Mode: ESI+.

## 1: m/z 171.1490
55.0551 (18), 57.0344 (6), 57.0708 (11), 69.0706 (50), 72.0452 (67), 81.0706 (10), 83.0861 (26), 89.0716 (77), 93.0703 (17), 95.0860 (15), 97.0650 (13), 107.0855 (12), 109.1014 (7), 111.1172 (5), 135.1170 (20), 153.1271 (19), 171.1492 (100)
[M+H]+ of C9H18N2O; best candidate, uncertain: 3-Cyclohexyl-1,1-dimethylurea, CN(C)C(=O)NC1CCCCC1. Observed at 27.1 min.
Annotated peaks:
- 55.0551: C4H7+
- 57.0344: C3H5O+
- 57.0708: C4H9+
- 69.0706: C5H9+
- 72.0452: C3H6NO+ (C6H13N lost)
- 81.0706: C6H9+ (C3H10N2O lost)
- 83.0861: C6H11+ (C3H8N2O lost)
- 89.0716: C3H9N2O+ (C6H10 lost)
- 93.0703: C7H9+ (C2H10N2O lost)
- 95.0860: C7H11+ (C2H8N2O lost)
- 97.0650: C6H9O+ (C3H10N2 lost)
- 107.0855: C8H11+ (CH8N2O lost)
- 109.1014: C8H13+ (CH6N2O lost)
- 111.1172: C8H15+ (CH4N2O lost)
- 171.1492: C9H19N2O+ precursor
Structure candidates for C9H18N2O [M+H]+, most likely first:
- 3-Cyclohexyl-1,1-dimethylurea, CN(C)C(=O)NC1CCCCC1, p=0.59
- other, p=0.41

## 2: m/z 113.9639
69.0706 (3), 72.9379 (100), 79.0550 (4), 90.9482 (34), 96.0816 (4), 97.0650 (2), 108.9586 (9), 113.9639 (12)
Probably not a sample metabolite as such: iron adduct ion, FeC2H4NO+. Observed at 27.2 min.

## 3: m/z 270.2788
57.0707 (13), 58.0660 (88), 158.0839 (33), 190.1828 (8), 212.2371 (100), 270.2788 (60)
[M+H]+ of C17H35NO; a weak lead is 4-(dodecylamino)pentan-2-one, CCCCCCCCCCCCNC(C)CC(C)=O or something close to it. Observed at 27.2 min.
Annotated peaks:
- 57.0707: C4H9+
- 58.0660: C3H8N+
- 212.2371: C14H30N+ (C3H6O lost)
- 270.2788: C17H36NO+ precursor
Structure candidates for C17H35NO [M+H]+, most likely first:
- 4-(dodecylamino)pentan-2-one, CCCCCCCCCCCCNC(C)CC(C)=O, p=0.61
- other, p=0.39

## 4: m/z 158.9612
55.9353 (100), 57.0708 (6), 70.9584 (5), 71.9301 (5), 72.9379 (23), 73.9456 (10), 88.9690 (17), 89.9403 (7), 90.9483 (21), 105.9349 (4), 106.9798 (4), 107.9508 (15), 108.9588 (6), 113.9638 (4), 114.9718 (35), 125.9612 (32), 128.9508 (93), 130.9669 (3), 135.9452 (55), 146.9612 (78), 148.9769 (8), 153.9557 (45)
Likely inorganic or metal-containing ion. Observed at 27.2 min.

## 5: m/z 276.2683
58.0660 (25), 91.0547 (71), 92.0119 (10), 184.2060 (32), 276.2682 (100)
Likely Benzyl-dimethyl-decylammonium, CCCCCCCCCC[N+](C)(C)Cc1ccccc1 or a close isomer (C19H34N, [M]+). Likely class: Benzene and substituted derivatives. Observed at 27.2 min.
Annotated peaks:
- 58.0660: C3H8N+
- 91.0547: C7H7+
- 184.2060: C12H26N+ (C7H8 lost)
- 276.2682: C19H34N+ precursor
Structure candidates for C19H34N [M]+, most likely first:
- Benzyl-dimethyl-decylammonium, CCCCCCCCCC[N+](C)(C)Cc1ccccc1, p=0.76
- other, p=0.24

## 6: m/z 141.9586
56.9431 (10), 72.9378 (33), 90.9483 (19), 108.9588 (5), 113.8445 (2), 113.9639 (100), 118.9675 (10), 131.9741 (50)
Likely inorganic or metal-containing ion. Observed at 27.3 min.

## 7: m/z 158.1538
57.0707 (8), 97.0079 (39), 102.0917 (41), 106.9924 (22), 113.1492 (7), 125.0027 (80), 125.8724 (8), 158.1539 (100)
Ion C9H20NO+, likely [M+H]+ of C9H19NO; structure open. Observed at 27.3 min.

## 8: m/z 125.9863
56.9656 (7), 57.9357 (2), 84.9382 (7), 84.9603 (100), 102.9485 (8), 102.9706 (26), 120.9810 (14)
Likely inorganic or metal-containing ion. Observed at 27.3 min.

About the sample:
Instrument: Q Exactive
Material: sewage sludge
Method: iterative inclusion list acquisition
Project: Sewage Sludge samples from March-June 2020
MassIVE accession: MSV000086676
